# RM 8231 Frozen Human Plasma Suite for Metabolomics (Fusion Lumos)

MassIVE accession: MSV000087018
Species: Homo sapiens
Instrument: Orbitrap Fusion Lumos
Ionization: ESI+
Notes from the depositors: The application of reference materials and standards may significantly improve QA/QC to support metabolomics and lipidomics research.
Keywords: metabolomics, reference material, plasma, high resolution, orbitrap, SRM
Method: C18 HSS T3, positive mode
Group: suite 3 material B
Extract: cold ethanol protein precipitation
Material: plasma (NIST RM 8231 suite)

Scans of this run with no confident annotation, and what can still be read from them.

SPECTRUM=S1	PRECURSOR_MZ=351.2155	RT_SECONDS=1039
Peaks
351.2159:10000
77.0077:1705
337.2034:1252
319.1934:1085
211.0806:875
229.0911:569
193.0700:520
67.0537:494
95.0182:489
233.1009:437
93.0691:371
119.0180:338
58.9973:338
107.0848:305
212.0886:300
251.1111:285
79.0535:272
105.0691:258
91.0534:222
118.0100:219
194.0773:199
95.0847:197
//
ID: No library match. No confident formula. Fragments with one fitting formula: 107.0848 C8H11+, 105.0691 C8H9+, 95.0847 C7H11+, 93.0691 C7H9+, 91.0534 C7H7+, 79.0535 C6H7+, 67.0537 C5H7+.

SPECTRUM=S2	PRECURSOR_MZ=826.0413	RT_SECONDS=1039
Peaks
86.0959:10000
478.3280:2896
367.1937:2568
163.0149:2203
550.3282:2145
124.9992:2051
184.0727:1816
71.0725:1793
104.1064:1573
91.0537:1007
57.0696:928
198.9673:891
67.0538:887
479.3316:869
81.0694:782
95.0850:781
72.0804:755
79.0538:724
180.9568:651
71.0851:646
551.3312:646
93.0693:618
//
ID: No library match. No confident formula. Fragments with one fitting formula: 104.1064 C5H14NO+, 95.0850 C7H11+, 93.0693 C7H9+, 91.0537 C7H7+, 86.0959 C5H12N+, 81.0694 C6H9+, 79.0538 C6H7+, 72.0804 C4H10N+, 71.0851 C5H11+, 67.0538 C5H7+, 57.0696 C4H9+. Possible markers: 104.1064 (choline).

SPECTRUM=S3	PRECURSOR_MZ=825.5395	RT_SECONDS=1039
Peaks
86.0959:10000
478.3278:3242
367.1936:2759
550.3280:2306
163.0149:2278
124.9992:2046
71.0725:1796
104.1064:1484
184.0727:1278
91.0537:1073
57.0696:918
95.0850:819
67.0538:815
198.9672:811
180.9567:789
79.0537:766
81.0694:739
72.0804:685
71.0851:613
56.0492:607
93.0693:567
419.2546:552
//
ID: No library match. No confident formula. Fragments with one fitting formula: 104.1064 C5H14NO+, 95.0850 C7H11+, 93.0693 C7H9+, 91.0537 C7H7+, 86.0959 C5H12N+, 81.0694 C6H9+, 79.0537 C6H7+, 72.0804 C4H10N+, 71.0851 C5H11+, 67.0538 C5H7+, 57.0696 C4H9+, 56.0492 C3H6N+.

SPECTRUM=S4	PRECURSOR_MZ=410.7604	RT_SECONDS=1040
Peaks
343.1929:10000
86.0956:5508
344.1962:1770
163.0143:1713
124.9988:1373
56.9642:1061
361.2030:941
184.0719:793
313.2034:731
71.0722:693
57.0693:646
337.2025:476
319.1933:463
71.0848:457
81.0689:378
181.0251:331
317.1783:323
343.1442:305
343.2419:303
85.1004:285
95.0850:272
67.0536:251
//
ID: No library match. No confident formula. Fragments with one fitting formula: 86.0956 C5H12N+, 57.0693 C4H9+.

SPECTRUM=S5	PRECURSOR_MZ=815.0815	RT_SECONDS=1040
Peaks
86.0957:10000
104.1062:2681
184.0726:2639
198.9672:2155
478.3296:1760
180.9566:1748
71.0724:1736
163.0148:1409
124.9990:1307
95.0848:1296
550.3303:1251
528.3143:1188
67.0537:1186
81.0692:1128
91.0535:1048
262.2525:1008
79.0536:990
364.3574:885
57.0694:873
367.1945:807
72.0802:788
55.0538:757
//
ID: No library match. No confident formula. Fragments with one fitting formula: 104.1062 C5H14NO+, 95.0848 C7H11+, 91.0535 C7H7+, 86.0957 C5H12N+, 81.0692 C6H9+, 79.0536 C6H7+, 72.0802 C4H10N+, 67.0537 C5H7+, 57.0694 C4H9+, 55.0538 C4H7+. Possible markers: 104.1062 (choline).

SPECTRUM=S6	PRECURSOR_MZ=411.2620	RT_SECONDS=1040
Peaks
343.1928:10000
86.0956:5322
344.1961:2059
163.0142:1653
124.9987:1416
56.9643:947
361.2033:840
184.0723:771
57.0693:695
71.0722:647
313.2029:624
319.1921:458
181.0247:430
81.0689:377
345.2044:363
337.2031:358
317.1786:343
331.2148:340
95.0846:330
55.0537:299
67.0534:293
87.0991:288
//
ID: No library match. No confident formula. Fragments with one fitting formula: 86.0956 C5H12N+, 57.0693 C4H9+.

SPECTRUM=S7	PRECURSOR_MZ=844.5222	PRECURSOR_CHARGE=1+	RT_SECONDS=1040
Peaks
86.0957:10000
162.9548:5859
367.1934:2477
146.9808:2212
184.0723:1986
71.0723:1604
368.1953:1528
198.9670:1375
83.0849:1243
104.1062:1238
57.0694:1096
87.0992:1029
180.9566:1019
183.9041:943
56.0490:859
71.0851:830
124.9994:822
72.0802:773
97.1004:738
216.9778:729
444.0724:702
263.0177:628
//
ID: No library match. No confident formula. Fragments with one fitting formula: 104.1062 C5H14NO+, 97.1004 C7H13+, 86.0957 C5H12N+, 83.0849 C6H11+, 72.0802 C4H10N+, 71.0851 C5H11+, 57.0694 C4H9+, 56.0490 C3H6N+.

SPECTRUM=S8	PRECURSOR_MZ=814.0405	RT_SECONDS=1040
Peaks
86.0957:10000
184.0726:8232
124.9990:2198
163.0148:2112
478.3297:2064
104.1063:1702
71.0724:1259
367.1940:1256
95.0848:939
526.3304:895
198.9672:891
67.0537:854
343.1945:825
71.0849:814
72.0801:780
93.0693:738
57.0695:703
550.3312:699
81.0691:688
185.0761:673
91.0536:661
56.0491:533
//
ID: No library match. No confident formula. Fragments with one fitting formula: 104.1063 C5H14NO+, 95.0848 C7H11+, 93.0693 C7H9+, 91.0536 C7H7+, 86.0957 C5H12N+, 81.0691 C6H9+, 72.0801 C4H10N+, 71.0849 C5H11+, 67.0537 C5H7+, 57.0695 C4H9+, 56.0491 C3H6N+. Possible markers: 104.1063 (choline).
